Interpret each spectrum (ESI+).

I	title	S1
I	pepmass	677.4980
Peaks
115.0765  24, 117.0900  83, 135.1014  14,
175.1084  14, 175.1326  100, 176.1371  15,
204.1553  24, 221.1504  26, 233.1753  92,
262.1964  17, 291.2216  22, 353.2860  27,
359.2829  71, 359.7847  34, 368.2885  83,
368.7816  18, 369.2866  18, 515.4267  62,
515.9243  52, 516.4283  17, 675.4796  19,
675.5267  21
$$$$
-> Fragments with one fitting formula: 135.1014 C6H15O3+, 115.0765 C6H11O2+. No formula scored well. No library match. tR 11.3 min.

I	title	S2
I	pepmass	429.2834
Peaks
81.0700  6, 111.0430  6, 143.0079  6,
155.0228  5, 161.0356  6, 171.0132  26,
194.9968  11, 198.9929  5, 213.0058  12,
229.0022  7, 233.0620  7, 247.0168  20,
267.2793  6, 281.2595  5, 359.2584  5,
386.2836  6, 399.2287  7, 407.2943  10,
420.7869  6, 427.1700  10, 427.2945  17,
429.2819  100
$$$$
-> Fragments with one fitting formula: 81.0700 C6H9+. No formula scored well. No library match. tR 11.2 min.

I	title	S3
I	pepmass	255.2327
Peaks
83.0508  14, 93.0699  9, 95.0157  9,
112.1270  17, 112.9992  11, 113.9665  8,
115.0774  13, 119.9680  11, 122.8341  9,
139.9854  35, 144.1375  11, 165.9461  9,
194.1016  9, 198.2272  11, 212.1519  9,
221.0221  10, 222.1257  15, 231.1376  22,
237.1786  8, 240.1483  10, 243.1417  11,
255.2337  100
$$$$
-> Ion formula probably C16H31O2+. Much of the strong signal is not assigned to this ion. tR 11.3 min.

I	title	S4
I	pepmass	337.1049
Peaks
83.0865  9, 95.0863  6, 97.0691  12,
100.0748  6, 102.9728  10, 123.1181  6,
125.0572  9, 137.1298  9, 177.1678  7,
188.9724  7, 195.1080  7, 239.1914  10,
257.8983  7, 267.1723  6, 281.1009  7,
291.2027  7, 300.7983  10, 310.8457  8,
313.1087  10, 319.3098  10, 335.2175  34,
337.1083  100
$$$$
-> Fragments with one fitting formula: 123.1181 C9H15+, 95.0863 C7H11+, 83.0865 C6H11+. No formula scored well. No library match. tR 11.2 min.

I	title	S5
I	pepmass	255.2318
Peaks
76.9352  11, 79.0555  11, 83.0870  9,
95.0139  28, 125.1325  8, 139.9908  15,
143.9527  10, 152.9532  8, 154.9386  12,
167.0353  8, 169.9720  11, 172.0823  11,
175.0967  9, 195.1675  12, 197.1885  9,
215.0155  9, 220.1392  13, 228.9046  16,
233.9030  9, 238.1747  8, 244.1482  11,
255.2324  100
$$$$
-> Ion formula probably C16H31O2+. tR 11.2 min.

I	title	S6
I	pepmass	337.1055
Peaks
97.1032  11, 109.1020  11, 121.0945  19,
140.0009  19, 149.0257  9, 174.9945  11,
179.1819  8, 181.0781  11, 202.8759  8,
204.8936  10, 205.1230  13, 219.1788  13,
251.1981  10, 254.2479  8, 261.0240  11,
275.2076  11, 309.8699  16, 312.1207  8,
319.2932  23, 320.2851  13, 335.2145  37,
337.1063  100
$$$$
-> Fragments with one fitting formula: 109.1020 C8H13+. No formula scored well. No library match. tR 11.3 min.

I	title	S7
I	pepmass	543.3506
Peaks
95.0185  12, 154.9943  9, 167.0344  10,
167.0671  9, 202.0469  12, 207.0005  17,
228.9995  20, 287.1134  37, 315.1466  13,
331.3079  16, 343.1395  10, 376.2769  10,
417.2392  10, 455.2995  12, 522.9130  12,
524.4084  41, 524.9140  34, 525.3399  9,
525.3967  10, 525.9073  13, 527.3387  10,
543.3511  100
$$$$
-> Mass differences fit H2O to 525.3399. No formula scored well. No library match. tR 11.1 min.

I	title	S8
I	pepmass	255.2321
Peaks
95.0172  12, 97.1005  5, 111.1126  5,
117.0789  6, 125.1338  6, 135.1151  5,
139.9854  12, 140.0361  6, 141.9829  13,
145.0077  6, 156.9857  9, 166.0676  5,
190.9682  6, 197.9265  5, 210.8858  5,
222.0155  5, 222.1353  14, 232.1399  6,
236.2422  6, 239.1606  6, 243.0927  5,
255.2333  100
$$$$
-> Ion formula probably C16H31O2+. tR 11.1 min.

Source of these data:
Mass spectrometer: maXis
Sample metadata: run type: blank
Project: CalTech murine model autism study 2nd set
